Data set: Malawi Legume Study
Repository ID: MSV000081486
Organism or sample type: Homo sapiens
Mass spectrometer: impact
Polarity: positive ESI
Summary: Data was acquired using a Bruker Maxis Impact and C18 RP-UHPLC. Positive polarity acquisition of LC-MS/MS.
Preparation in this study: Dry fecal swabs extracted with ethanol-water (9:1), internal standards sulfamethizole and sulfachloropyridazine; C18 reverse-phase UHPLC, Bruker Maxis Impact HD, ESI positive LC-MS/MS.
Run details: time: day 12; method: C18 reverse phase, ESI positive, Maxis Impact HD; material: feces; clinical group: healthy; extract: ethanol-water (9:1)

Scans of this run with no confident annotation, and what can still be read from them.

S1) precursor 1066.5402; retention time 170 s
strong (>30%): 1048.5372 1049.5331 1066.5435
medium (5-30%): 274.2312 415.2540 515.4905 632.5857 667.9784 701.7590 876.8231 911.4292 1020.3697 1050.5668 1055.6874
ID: Unknown.

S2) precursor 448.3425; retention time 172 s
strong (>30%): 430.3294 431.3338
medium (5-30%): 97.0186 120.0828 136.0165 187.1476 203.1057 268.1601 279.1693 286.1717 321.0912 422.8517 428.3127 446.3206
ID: Composition C27H46NO4+; not identified further.

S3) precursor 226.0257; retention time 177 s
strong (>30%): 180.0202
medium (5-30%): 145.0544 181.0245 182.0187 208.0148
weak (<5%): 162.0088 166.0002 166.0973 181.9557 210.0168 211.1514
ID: Losses from the precursor: H2O to 208.0148, CH2O2 to 180.0202. Ion C10H9ClNO3+, likely [M+H]+ of C10H8ClNO3; structure open. A better scan would help confirm this.

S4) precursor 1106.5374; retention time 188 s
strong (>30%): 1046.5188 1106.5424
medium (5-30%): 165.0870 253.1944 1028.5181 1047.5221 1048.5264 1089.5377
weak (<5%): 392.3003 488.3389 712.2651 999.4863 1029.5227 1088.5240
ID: Losses from the precursor: H2O to 1088.5240, C2H4O2 to 1046.5188.

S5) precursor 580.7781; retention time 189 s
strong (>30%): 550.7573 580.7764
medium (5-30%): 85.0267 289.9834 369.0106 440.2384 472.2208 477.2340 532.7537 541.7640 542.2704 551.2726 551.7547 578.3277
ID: Unassigned.

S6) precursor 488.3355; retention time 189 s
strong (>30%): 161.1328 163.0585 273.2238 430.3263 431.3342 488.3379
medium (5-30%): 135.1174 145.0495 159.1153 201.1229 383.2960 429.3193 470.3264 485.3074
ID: Losses from the precursor: H2O to 470.3264. Best ion formula, uncertain: C29H46NO5+. A better scan would help confirm this.

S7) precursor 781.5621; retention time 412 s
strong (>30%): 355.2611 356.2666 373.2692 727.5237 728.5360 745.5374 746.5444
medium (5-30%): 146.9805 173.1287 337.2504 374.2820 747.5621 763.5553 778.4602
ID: Best ion formula, uncertain: C48H77O8+.
